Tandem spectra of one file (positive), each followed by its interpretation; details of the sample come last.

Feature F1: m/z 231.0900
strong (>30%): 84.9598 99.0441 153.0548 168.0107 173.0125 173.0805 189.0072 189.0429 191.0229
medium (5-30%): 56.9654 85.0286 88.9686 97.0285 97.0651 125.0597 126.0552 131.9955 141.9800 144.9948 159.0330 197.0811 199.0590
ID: Mass differences fit C3H6 to 189.0429. Fragments with one fitting formula: 85.0286 C4H5O2+. It comes off at 0.5 min.

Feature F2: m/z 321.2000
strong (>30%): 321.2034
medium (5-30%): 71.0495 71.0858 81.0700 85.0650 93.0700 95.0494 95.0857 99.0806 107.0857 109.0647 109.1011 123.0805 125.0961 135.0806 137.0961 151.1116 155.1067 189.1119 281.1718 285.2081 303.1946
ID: Fragments with one fitting formula: 109.1011 C8H13+, 107.0857 C8H11+, 95.0857 C7H11+, 93.0700 C7H9+, 81.0700 C6H9+, 71.0858 C5H11+. It comes off at 3.3 min.

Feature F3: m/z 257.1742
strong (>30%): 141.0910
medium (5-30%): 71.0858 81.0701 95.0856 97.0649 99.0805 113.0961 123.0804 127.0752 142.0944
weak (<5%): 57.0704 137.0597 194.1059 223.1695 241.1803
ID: Best ion formula, uncertain: C14H25O4+. It comes off at 3.8 min.
Annotated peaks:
- 57.0704 = C4H9+
- 71.0858 = C5H11+ (C9H14O4 lost)
- 81.0701 = C6H9+ (C8H16O4 lost)
- 95.0856 = C7H11+ (C7H14O4 lost)
- 97.0649 = C6H9O+ (C8H16O3 lost)
- 99.0805 = C6H11O+ (C8H14O3 lost)
- 113.0961 = C7H13O+ (C7H12O3 lost)
- 123.0804 = C8H11O+ (C6H14O3 lost)
- 127.0752 = C7H11O2+ (C7H14O2 lost)
- 137.0597 = C8H9O2+ (C6H16O2 lost)
- 141.0910 = C8H13O2+ (C6H12O2 lost)

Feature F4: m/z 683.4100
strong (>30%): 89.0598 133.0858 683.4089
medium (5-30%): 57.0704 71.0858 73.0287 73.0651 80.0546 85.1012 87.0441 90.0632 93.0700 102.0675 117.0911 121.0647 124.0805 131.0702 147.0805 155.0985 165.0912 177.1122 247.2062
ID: Fragments with one fitting formula: 93.0700 C7H9+, 89.0598 C4H9O2+, 87.0441 C4H7O2+, 85.1012 C6H13+, 73.0287 C3H5O2+, 71.0858 C5H11+, 57.0704 C4H9+. Possible markers: 89.0598 (polyethylene glycol unit). It comes off at 4.3 min.

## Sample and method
Sample origin: Homo sapiens
Instrument: Q Exactive
Time: day 6
Extract: ethanol-water (9:1)
Material: arm skin swab
Method: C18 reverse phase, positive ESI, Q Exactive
Tags: SEED, untargeted metabolomics, fecal
MassIVE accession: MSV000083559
